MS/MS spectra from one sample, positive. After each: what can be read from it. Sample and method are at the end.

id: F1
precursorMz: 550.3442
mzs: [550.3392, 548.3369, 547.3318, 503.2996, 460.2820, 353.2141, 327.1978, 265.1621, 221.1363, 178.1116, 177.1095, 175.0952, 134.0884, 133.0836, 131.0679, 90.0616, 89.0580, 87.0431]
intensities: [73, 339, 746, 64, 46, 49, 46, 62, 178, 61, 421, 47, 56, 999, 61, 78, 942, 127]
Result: Best ion formula, uncertain: C23H52NO13+. A better scan would help confirm this. Much of the strong signal is not assigned to this ion. It comes off at 176 s.

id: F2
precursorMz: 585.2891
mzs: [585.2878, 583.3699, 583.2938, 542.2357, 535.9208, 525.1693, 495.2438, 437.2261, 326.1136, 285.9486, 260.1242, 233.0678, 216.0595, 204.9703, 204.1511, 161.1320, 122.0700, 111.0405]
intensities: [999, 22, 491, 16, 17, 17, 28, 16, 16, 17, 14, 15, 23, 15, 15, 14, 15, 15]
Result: Best ion formula, uncertain: C24H50KO13+. A better scan would help confirm this. It comes off at 176 s.

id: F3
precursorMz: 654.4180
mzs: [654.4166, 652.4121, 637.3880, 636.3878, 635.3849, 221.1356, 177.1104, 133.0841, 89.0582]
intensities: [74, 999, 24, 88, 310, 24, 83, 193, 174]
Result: Likely HO-PEG14-OH, OCCOCCOCCOCCOCCOCCOCCOCCOCCOCCOCCOCCOCCOCCO (C28H58O15, [M+NH4]+). What was isolated is the M+2 isotope of that ion. Confidence 0.74. It comes off at 185 s.

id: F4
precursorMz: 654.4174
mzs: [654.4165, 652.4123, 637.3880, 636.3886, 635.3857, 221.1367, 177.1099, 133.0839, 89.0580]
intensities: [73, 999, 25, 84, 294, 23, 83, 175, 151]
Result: Likely HO-PEG14-OH, OCCOCCOCCOCCOCCOCCOCCOCCOCCOCCOCCOCCOCCOCCO (C28H58O15, [M+NH4]+). What was isolated is the M+2 isotope of that ion. Confidence 0.72. It comes off at 186 s.

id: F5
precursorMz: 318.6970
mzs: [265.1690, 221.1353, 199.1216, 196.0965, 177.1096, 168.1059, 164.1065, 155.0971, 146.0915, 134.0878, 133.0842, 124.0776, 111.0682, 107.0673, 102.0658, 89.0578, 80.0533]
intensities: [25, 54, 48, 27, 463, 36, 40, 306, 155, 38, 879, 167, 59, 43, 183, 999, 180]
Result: By mass alone: 102.0658 C3H8N3O+. It comes off at 187 s.

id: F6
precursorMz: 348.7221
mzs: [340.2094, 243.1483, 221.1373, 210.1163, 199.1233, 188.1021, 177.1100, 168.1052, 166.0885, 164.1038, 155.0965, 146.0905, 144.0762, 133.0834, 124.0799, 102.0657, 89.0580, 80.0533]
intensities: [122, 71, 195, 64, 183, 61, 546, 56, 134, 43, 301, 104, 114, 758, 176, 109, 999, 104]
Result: By mass alone: 144.0762 C5H10N3O2+, 102.0657 C3H8N3O+. It comes off at 190 s.

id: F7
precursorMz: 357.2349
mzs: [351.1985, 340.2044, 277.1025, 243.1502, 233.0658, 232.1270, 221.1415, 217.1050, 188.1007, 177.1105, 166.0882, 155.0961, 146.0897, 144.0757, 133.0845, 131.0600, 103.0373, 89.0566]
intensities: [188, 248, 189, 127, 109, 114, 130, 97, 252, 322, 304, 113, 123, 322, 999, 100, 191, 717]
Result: By mass alone: 144.0757 C5H10N3O2+, 131.0600 C8H7N2+. It comes off at 192 s.

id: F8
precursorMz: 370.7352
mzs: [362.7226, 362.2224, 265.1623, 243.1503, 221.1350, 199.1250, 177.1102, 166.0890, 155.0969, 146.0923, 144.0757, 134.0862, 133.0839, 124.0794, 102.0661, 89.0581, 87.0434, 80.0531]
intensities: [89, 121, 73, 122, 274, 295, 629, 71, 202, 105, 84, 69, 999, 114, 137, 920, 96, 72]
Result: By mass alone: 144.0757 C5H10N3O2+, 87.0434 C4H7O2+. It comes off at 193 s.

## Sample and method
Source: Homo sapiens
Mass spectrometer: maXis impact HD
Study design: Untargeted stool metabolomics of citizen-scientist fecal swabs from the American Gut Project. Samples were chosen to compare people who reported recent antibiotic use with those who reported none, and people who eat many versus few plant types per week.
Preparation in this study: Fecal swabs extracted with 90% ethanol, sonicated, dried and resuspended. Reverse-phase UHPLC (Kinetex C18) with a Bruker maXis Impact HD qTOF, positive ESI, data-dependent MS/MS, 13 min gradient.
Extract: 90% ethanol-water
Method: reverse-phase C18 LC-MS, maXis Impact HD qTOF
Material: stool (fecal swab)
Data set: American Gut Phase 1 - Metabolomics
